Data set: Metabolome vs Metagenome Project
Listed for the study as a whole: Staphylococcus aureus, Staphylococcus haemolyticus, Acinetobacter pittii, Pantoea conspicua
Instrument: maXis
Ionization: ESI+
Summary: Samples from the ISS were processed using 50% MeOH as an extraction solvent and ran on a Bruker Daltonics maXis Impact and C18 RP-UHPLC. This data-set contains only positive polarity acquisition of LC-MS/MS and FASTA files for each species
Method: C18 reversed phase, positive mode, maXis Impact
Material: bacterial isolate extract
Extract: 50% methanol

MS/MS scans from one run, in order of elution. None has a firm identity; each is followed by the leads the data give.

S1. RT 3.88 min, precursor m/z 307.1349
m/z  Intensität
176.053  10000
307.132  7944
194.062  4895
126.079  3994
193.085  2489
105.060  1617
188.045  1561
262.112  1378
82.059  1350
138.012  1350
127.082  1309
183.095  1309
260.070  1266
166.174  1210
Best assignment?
Losses from the precursor: CH3NO to 262.112.

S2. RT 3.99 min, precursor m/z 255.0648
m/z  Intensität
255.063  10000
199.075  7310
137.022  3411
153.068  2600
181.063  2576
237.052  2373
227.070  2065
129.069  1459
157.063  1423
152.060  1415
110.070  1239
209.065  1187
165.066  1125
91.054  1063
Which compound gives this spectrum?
Losses from the precursor: CO to 227.070. Fragments with one fitting formula: 91.054 C7H7+.

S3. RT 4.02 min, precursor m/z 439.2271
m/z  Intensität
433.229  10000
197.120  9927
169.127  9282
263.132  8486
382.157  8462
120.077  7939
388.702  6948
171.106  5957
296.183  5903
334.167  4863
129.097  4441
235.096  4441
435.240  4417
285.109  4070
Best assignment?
Not annotated.

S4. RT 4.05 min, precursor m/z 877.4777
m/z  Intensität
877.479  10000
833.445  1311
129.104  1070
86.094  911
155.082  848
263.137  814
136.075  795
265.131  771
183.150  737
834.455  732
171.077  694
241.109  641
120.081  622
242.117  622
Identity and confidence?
Tentative composition C43H66N8NaO10+. This scan alone may not settle the call.
Annotated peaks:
  m/z 120.081 C8H10N+
  m/z 136.075 C8H10NO+
  m/z 171.077 C10H12NaO+
  m/z 242.117 C15H16NO2+
  m/z 833.445 C42H62N6NaO10+ (CH4N2 lost)
  m/z 834.455 C41H63N8NaO9+•
  m/z 877.479 C43H66N8NaO10+ (precursor)

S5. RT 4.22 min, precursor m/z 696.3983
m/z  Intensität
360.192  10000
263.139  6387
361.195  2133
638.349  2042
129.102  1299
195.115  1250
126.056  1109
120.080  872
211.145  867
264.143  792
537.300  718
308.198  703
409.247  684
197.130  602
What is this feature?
Fragments with one fitting formula: 120.080 C8H10N+.

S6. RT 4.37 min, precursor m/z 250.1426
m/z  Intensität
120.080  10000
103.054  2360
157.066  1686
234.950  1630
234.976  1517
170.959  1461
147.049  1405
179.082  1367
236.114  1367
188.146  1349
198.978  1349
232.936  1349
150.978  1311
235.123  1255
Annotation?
Tentative composition C14H20NO3+. This scan alone may not settle the call. Much of the strong signal is not assigned to this ion.

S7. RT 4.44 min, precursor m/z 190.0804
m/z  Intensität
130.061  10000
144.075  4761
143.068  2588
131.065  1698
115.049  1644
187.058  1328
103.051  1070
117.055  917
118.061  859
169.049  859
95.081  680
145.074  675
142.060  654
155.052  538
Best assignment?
Losses from the precursor: CH2O2 to 144.075, C2H5NO2 to 115.049. Fragments with one fitting formula: 142.060 C5H8N3O2+.

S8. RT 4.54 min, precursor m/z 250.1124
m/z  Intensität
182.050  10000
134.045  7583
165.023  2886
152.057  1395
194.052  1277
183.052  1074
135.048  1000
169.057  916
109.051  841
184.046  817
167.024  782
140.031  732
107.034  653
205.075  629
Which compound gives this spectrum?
Losses from the precursor: C5H8 to 182.050.

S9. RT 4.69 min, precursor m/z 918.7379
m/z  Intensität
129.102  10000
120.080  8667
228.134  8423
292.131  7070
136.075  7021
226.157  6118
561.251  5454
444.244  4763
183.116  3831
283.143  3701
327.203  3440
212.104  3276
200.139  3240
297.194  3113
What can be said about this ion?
Fragments with one fitting formula: 120.080 C8H10N+.

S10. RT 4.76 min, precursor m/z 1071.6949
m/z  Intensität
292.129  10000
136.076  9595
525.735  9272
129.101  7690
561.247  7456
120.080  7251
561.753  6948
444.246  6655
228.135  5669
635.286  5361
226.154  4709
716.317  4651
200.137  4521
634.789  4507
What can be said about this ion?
Fragments with one fitting formula: 136.076 C8H10NO+, 120.080 C8H10N+.

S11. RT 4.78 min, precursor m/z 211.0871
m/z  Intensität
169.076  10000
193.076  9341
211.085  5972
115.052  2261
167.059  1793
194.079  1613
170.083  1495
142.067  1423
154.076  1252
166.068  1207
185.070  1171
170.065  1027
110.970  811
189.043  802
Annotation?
Ion C13H11N2O+, likely [M+H]+ of C13H10N2O; structure open. This scan alone may not settle the call.
Structure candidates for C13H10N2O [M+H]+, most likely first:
  1-acetyl beta carboline, CC(=O)c1nccc2c1[nH]c1ccccc12 0.23
  not listed 0.77
Annotated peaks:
  m/z 167.059 C11H7N2+ (C2H4O lost)
  m/z 169.076 C11H9N2+ (C2H2O lost)
  m/z 185.070 C11H9N2O+ (C2H2 lost)
  m/z 193.076 C13H9N2+ (H2O lost)
  m/z 211.085 C13H11N2O+ (precursor)

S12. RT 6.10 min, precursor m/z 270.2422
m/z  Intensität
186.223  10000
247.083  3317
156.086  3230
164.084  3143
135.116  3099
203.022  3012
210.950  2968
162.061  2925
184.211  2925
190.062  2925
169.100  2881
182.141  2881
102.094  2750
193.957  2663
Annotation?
Tentative composition C16H32NO2+.

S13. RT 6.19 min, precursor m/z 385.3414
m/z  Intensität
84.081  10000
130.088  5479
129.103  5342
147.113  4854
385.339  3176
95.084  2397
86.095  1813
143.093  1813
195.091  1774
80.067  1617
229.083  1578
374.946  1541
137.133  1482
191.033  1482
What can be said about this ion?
[M+H]+ of C22H44N2O3; a weak lead is Lys-C16:0, CCCCCCCCCCCCCCCC(=O)NC(CCCCN)C(=O)O or something close to it.

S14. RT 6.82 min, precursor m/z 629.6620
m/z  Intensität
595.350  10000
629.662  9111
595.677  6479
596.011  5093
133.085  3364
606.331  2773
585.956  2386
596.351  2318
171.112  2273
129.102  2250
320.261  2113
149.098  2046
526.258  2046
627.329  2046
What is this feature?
Fragments with one fitting formula: 129.102 C6H13N2O+.

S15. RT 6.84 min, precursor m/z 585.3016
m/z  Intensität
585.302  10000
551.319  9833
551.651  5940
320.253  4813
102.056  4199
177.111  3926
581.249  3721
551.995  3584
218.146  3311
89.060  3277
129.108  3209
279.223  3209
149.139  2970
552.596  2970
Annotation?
Fragments with one fitting formula: 149.139 C5H17N4O+, 102.056 C4H8NO2+, 89.060 C4H9O2+.
